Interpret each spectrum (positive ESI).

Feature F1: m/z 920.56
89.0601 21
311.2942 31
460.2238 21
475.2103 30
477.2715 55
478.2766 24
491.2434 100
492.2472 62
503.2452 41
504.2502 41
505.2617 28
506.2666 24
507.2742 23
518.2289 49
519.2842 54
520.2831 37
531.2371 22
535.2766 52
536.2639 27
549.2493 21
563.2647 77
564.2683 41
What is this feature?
Ion C55H75N4O8+, likely [M+H]+ of C55H74N4O8; structure open. The selected precursor is its M+1 isotope peak. Observed at 625 s.

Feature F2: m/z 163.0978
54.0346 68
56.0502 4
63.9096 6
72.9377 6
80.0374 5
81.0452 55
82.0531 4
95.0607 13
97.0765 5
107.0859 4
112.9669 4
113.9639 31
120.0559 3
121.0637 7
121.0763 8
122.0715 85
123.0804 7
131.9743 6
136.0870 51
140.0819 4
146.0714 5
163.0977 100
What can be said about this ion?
By mass alone: 146.0714 C8H8N3+, 136.0870 C7H10N3+, 123.0804 C8H11O+, 122.0715 C6H8N3+, 121.0763 C7H9N2+, 97.0765 C5H9N2+, 95.0607 C5H7N2+, 81.0452 C4H5N2+. Observed at 625 s.

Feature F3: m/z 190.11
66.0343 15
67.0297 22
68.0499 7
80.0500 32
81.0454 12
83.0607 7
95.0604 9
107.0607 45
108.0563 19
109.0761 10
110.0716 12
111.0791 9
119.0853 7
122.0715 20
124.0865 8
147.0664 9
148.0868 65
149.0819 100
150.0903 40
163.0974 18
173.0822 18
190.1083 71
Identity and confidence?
By mass alone: 173.0822 C9H9N4+, 149.0819 C7H9N4+, 148.0868 C8H10N3+, 147.0664 C7H7N4+, 122.0715 C6H8N3+, 119.0853 C9H11+, 110.0716 C5H8N3+, 109.0761 C6H9N2+, 108.0563 C5H6N3+, 107.0607 C6H7N2+, 95.0604 C5H7N2+, 83.0607 C4H7N2+, 68.0499 C4H6N+, 67.0297 C3H3N2+. Observed at 625 s.

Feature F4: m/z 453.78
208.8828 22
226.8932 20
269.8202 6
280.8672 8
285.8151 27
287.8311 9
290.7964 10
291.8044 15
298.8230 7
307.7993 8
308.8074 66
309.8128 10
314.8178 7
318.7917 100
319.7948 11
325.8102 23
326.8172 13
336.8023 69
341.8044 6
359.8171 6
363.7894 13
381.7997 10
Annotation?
Reads as inorganic or metal-containing ion. Observed at 626 s.

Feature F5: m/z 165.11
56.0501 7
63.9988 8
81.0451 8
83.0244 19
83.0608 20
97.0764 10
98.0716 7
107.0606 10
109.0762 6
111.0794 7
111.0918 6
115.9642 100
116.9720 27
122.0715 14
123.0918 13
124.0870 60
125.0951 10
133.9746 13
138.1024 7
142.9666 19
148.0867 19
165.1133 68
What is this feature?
By mass alone: 111.0918 C6H11N2+, 98.0716 C4H8N3+, 97.0764 C5H9N2+, 83.0608 C4H7N2+, 56.0501 C3H6N+. Observed at 626 s.

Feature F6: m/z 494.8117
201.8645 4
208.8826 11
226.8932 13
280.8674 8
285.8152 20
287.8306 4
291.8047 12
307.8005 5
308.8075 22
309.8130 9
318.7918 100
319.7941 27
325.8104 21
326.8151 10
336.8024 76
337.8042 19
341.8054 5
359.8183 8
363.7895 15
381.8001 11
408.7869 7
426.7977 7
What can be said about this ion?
Reads as inorganic or metal-containing ion. Observed at 626 s.

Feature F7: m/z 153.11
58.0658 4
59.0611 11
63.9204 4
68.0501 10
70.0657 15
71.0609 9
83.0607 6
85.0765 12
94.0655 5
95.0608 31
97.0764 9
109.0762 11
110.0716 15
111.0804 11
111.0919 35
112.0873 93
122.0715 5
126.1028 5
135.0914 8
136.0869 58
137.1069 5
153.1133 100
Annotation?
By mass alone: 85.0765 C4H9N2+, 71.0609 C3H7N2+, 70.0657 C4H8N+. Observed at 626 s.

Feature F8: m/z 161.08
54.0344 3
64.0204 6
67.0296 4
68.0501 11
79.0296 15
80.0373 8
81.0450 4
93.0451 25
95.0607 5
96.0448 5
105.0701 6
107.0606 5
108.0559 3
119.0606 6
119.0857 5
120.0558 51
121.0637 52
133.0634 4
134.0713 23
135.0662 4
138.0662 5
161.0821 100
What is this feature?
By mass alone: 108.0559 C5H6N3+, 107.0606 C6H7N2+, 96.0448 C5H6NO+, 95.0607 C5H7N2+, 93.0451 C5H5N2+, 81.0450 C4H5N2+, 79.0296 C4H3N2+, 68.0501 C4H6N+, 67.0296 C3H3N2+, 54.0344 C3H4N+. Observed at 627 s.

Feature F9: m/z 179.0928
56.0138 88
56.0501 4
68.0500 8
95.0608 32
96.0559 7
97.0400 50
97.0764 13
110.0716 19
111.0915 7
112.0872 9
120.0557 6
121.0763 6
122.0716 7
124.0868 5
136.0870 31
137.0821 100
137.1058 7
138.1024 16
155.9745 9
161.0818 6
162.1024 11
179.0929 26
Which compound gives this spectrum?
By mass alone: 137.0821 C6H9N4+, 136.0870 C7H10N3+, 122.0716 C6H8N3+, 121.0763 C7H9N2+, 120.0557 C6H6N3+, 112.0872 C5H10N3+, 111.0915 C6H11N2+, 110.0716 C5H8N3+, 97.0764 C5H9N2+, 97.0400 C4H5N2O+, 96.0559 C4H6N3+, 95.0608 C5H7N2+, 68.0500 C4H6N+. Observed at 627 s.

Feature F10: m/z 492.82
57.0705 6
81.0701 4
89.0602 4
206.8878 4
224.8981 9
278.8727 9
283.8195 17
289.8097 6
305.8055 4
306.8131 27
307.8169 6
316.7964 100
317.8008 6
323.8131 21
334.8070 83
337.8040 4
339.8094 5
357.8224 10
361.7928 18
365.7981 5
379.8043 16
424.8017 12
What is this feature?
Reads as inorganic or metal-containing ion. Observed at 627 s.

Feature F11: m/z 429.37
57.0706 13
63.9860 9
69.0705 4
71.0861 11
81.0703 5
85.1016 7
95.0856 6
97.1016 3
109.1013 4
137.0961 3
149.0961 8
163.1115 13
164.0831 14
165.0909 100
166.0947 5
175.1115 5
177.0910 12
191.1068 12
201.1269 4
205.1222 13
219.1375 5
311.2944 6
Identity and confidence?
By mass alone: 163.1115 C11H15O+, 149.0961 C10H13O+, 95.0856 C7H11+, 85.1016 C6H13+, 81.0703 C6H9+, 71.0861 C5H11+. Observed at 628 s.

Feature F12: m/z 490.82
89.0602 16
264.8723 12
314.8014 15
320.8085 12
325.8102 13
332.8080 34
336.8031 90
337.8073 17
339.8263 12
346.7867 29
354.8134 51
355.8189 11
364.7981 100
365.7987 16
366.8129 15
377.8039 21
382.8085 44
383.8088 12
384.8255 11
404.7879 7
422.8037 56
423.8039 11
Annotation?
Reads as inorganic or metal-containing ion. Observed at 628 s.

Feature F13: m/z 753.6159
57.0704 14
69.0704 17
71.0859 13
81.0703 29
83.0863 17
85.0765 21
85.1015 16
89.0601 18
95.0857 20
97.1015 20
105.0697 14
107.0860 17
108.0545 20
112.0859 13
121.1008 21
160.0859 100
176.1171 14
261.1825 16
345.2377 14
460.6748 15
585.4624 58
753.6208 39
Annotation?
By mass alone: 107.0860 C8H11+, 105.0697 C8H9+, 97.1015 C7H13+, 95.0857 C7H11+, 89.0601 C4H9O2+, 85.1015 C6H13+, 85.0765 C4H9N2+, 81.0703 C6H9+, 71.0859 C5H11+, 69.0704 C5H9+, 57.0704 C4H9+. Observed at 628 s.

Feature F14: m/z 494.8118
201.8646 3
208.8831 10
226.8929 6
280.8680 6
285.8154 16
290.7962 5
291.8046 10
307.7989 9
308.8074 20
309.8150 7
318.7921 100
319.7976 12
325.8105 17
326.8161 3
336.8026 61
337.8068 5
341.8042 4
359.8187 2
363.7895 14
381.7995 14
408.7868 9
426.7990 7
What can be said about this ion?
Reads as inorganic or metal-containing ion. Observed at 628 s.

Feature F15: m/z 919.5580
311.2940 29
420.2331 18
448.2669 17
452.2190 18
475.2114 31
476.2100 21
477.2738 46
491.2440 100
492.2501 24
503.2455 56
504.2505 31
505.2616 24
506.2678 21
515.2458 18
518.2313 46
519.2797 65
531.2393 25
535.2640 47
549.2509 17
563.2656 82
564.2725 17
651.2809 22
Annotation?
No annotation. Observed at 628 s.

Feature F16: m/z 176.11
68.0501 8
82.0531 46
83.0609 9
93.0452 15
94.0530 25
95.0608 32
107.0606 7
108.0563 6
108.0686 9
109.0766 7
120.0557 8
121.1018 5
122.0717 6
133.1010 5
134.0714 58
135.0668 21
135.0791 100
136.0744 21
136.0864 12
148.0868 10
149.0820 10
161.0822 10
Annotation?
No confident match or formula. Observed at 628 s.

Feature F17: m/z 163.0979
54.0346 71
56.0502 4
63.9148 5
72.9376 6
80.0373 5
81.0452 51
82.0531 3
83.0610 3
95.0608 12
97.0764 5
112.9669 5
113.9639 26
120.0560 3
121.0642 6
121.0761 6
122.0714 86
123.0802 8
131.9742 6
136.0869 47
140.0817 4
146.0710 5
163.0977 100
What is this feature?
By mass alone: 146.0710 C8H8N3+, 136.0869 C7H10N3+, 123.0802 C8H11O+, 122.0714 C6H8N3+, 121.0761 C7H9N2+, 95.0608 C5H7N2+, 81.0452 C4H5N2+. Observed at 629 s.

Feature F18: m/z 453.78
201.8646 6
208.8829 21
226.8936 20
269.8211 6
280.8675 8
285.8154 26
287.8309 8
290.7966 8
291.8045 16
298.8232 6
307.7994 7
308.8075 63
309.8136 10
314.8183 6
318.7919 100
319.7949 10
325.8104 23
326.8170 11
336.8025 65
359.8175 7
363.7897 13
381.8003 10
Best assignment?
Reads as inorganic or metal-containing ion. Observed at 629 s.

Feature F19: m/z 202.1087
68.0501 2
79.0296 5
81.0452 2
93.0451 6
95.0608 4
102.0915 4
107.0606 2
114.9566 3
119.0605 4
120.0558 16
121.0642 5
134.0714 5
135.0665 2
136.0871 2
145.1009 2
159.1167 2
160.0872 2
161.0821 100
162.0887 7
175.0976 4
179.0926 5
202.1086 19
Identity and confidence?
By mass alone: 161.0821 C8H9N4+, 134.0714 C7H8N3+, 120.0558 C6H6N3+, 93.0451 C5H5N2+, 79.0296 C4H3N2+. Observed at 629 s.

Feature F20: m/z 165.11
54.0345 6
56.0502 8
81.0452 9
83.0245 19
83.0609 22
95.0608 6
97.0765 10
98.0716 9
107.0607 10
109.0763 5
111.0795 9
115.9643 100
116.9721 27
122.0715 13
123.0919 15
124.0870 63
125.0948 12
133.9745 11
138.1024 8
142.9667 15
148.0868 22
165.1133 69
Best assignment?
By mass alone: 98.0716 C4H8N3+, 97.0765 C5H9N2+, 83.0609 C4H7N2+. Observed at 629 s.

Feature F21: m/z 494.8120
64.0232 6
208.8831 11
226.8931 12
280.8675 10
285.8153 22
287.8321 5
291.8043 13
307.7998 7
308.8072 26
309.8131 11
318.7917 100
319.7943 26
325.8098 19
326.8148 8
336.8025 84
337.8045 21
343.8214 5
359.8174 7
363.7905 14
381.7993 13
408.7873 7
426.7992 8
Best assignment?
Reads as inorganic or metal-containing ion. Observed at 630 s.

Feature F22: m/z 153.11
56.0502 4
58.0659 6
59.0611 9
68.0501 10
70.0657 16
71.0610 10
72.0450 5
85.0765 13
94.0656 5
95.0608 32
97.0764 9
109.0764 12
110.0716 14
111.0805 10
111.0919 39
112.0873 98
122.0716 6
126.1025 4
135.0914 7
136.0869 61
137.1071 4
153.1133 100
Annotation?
By mass alone: 85.0765 C4H9N2+, 71.0610 C3H7N2+, 70.0657 C4H8N+. Observed at 630 s.

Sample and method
Sample origin: Euphorbiaceae
MS platform: Q-Exactive Plus
Preparation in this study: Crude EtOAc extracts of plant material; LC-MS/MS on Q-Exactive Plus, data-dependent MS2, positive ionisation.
Method: Q-Exactive Plus, ddMS2, positive mode
Material: plant crude extract
Setting: New Caledonia
Extract: ethyl acetate
Dataset: New Caledonian Euphorbiaceae part2
MassIVE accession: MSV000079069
